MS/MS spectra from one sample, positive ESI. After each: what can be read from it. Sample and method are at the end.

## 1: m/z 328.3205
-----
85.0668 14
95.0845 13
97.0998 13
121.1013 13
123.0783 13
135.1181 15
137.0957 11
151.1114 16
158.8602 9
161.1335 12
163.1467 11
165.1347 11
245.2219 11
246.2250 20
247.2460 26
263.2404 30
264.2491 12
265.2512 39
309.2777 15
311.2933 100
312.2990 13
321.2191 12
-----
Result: Likely the lipid FA 18:1 ethyl ester (C20H38O2, [M+NH4]+). Retention 0.4 min.
Annotated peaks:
- 311.2933: C20H39O2+
- 265.2512: C18H33O+
- 163.1467: C12H19+
- 161.1335: C12H17+
- 151.1114: C10H15O+
- 137.0957: C9H13O+
- 135.1181: C10H15+
- 121.1013: C9H13+
- 97.0998: C7H13+
- 95.0845: C7H11+

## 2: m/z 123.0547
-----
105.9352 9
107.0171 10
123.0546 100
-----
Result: Composition C6H7N2O+; not identified further. This scan alone may not settle the call. Retention 1.0 min.

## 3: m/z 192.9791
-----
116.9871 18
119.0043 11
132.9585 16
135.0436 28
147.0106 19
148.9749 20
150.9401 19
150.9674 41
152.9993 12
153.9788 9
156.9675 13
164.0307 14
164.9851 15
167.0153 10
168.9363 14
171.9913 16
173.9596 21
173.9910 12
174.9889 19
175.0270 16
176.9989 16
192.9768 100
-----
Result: Neutral losses: CO to 164.9851, C2H2O to 150.9674, C2H4O2 to 132.9585. Retention 1.4 min.

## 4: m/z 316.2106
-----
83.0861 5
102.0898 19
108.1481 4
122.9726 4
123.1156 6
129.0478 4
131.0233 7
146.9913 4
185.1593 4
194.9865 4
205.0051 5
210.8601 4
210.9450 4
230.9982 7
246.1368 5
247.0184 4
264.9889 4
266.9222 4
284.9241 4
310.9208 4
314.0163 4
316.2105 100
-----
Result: Composition C16H30NO5+; not identified further. This scan alone may not settle the call. Retention 2.3 min.

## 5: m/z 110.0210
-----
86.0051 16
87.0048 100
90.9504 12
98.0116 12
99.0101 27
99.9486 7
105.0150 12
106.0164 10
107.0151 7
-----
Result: Reads as magnesium adduct ion (MgC2H4N3O+). This scan alone may not settle the call. Retention 2.8 min.

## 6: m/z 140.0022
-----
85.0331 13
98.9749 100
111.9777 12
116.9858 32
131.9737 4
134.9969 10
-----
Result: Ion formula probably C2H6NO4S+. Retention 3.1 min.
Annotated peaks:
- 98.9749: H3O4S+

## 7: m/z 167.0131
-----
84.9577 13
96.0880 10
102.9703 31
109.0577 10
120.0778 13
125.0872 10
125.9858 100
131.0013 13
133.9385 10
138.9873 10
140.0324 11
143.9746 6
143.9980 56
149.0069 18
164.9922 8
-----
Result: Likely inorganic or metal-containing ion. This scan alone may not settle the call. Retention 3.2 min.

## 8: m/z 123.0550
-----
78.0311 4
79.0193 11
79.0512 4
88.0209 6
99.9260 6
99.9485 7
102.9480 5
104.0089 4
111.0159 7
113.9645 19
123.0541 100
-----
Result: Ion formula probably C6H7N2O+. Retention 3.4 min.

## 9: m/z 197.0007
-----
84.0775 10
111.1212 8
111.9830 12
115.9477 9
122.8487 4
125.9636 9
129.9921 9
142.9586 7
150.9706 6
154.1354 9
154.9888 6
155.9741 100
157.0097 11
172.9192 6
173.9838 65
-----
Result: Likely inorganic or metal-containing ion. Retention 3.4 min.

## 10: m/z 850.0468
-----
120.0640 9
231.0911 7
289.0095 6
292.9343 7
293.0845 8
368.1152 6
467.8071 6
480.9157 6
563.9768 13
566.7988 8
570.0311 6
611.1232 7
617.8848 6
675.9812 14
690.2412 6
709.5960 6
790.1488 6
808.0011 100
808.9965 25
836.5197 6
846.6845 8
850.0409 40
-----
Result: Neutral losses: C3H6 to 808.0011. Retention 4.0 min.

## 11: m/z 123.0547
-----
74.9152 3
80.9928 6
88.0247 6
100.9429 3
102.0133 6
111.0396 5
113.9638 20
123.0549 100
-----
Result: Ion formula probably C6H7N2O+. This scan alone may not settle the call. Retention 4.3 min.

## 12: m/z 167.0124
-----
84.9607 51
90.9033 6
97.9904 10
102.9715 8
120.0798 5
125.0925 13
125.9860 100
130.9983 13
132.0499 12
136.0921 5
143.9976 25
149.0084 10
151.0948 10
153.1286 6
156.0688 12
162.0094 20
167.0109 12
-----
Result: Reads as calcium adduct ion (CaC5H7N2O2+). Retention 4.4 min.

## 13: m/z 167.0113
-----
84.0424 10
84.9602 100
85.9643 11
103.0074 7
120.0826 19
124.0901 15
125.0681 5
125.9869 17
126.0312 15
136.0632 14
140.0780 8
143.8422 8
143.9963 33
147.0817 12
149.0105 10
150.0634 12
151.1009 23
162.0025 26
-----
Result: Likely inorganic or metal-containing ion. This scan alone may not settle the call. Retention 5.6 min.

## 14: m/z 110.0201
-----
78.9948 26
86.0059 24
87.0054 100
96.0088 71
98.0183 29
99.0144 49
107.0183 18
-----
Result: Reads as magnesium adduct ion (MgC2H7O2Na+). This scan alone may not settle the call. Retention 6.0 min.

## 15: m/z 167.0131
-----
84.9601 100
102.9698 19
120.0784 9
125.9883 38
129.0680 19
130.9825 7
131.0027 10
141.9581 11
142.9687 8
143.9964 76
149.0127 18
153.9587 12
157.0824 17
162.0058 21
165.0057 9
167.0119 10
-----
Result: Reads as manganese adduct ion (MnC6H10NO+). Retention 6.7 min.

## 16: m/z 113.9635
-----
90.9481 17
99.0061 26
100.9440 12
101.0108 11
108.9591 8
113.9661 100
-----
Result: Reads as iron adduct ion (FeC2H4NO+). This scan alone may not settle the call. Retention 7.8 min.

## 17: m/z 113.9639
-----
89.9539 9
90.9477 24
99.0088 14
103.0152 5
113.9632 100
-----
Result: Reads as iron adduct ion (FeC2H4NO+). This scan alone may not settle the call. Retention 8.4 min.

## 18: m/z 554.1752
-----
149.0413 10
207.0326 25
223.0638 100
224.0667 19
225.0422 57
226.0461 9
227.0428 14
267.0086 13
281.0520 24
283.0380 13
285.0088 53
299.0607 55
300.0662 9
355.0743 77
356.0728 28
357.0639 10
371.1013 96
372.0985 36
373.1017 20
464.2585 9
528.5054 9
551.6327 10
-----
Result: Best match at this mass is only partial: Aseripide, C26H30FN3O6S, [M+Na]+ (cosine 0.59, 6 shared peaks). Retention 10.5 min.

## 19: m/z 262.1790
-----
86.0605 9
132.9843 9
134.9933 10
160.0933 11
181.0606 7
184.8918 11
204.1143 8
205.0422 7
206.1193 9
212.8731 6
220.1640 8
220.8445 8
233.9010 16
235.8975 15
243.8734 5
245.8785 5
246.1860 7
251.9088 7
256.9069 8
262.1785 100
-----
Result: Ion formula probably C16H24NO2+. This scan alone may not settle the call. Retention 12.6 min.

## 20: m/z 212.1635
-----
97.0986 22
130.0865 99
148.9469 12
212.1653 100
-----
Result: Ion formula probably C12H22NO2+. Retention 12.7 min.
Annotated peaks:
- 212.1653: precursor
- 130.0865: C6H12NO2+

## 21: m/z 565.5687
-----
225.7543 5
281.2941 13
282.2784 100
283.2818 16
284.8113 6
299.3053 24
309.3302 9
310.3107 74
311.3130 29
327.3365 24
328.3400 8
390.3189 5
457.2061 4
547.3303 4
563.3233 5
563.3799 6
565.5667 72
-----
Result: [M+H]+ of C36H72N2O2; a weak lead is N-[2-(hexadecanoylamino)ethyl]octadecanamide, CCCCCCCCCCCCCCCCCC(=O)NCCNC(=O)CCCCCCCCCCCCCCC or something close to it. This scan alone may not settle the call. Retention 13.5 min.
Candidates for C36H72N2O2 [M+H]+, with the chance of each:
- N-[2-(hexadecanoylamino)ethyl]octadecanamide, CCCCCCCCCCCCCCCCCC(=O)NCCNC(=O)CCCCCCCCCCCCCCC (0.69)
- other (0.31)
Annotated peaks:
- 565.5667: precursor
- 327.3365: C20H43N2O+
- 310.3107: C20H40NO+
- 299.3053: C18H39N2O+
- 282.2784: C18H36NO+
- 281.2941: C18H37N2+

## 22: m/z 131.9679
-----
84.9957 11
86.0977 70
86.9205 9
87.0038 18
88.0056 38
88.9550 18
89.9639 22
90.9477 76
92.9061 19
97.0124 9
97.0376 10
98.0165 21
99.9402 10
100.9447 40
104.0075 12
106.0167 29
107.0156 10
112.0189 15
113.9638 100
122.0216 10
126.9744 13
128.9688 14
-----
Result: No annotation. Retention 15.0 min.

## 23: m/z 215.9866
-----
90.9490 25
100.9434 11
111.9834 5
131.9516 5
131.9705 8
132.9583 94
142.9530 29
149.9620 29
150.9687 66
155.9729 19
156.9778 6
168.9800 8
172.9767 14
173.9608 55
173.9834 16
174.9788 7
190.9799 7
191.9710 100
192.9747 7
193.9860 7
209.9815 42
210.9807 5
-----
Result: Likely inorganic or metal-containing ion. Retention 15.0 min.

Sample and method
Mass spectrometer: maXis
Run type: blank
Project: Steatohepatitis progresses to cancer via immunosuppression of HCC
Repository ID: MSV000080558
